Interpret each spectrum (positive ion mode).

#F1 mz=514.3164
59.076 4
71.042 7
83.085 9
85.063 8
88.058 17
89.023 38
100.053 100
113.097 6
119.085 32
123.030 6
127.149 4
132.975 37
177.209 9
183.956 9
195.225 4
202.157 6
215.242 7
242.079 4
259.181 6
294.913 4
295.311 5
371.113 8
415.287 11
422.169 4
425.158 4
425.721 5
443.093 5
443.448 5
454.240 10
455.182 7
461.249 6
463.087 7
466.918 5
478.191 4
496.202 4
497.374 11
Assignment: No formula scored well. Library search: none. RT = 13.7 min

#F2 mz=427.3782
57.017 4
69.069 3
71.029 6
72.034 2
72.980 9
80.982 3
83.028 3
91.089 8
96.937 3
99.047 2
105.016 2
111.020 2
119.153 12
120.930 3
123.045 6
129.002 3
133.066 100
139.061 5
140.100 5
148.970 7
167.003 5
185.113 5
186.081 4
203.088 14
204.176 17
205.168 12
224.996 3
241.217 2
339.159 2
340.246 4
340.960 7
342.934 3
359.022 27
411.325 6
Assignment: The ion is C26H51O4+. This scan alone may not settle the call. RT = 13.7 min

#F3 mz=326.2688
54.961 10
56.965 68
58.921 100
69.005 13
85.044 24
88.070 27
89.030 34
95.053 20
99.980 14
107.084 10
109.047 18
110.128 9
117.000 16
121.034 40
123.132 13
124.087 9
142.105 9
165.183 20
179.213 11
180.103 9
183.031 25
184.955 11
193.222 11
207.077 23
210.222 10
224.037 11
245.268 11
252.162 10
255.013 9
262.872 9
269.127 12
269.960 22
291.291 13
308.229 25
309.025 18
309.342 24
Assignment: Best ion formula, uncertain: C19H36NO3+. Some main peaks are unassigned, so the spectrum may be mixed. RT = 13.7 min

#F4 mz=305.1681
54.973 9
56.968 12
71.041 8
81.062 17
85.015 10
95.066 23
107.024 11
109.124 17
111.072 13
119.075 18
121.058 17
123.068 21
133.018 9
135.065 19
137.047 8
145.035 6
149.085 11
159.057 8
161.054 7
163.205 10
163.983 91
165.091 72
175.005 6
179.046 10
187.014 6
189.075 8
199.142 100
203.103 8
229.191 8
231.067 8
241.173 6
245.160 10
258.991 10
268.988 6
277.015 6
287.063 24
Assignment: No formula scored well. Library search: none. RT = 13.7 min

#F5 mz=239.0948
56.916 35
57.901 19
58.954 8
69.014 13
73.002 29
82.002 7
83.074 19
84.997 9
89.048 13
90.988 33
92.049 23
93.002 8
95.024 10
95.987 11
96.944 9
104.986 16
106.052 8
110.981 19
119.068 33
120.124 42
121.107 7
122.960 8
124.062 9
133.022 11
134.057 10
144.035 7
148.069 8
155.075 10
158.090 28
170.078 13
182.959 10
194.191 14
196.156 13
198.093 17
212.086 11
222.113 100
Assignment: No formula scored well. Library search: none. RT = 13.7 min

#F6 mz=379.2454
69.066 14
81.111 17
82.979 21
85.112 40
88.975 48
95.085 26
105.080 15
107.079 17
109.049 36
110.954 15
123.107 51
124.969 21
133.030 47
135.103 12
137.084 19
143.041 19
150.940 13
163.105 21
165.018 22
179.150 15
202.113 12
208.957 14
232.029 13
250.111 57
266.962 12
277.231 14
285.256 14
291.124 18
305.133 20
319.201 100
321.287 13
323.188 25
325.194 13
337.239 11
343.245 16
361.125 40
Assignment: No formula scored well. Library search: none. RT = 13.7 min

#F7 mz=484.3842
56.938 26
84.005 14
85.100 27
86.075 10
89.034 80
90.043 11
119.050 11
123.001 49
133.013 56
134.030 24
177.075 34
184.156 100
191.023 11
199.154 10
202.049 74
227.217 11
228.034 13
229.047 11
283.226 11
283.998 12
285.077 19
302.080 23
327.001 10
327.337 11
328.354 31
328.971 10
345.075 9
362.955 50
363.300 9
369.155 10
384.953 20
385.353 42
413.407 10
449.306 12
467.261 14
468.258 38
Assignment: The ion is C24H54NO8+. This scan alone may not settle the call. Some main peaks are unassigned, so the spectrum may be mixed. RT = 13.7 min

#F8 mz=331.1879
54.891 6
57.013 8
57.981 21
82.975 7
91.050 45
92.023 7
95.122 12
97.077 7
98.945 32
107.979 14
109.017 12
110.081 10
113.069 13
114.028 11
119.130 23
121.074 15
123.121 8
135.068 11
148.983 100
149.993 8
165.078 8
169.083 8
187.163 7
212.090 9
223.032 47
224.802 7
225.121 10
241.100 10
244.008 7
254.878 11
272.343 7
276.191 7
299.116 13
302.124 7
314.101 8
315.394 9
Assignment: Best ion formula, uncertain: C18H28NaO4+. This scan alone may not settle the call. Some main peaks are unassigned, so the spectrum may be mixed. RT = 13.7 min

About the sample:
Organism: Homo sapiens
Instrument: Orbitrap Eclipse
Study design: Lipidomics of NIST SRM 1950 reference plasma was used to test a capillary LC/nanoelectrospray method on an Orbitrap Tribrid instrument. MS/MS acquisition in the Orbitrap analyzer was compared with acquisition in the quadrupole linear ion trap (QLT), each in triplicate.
Method: MS/MS in quadrupole linear ion trap
Material: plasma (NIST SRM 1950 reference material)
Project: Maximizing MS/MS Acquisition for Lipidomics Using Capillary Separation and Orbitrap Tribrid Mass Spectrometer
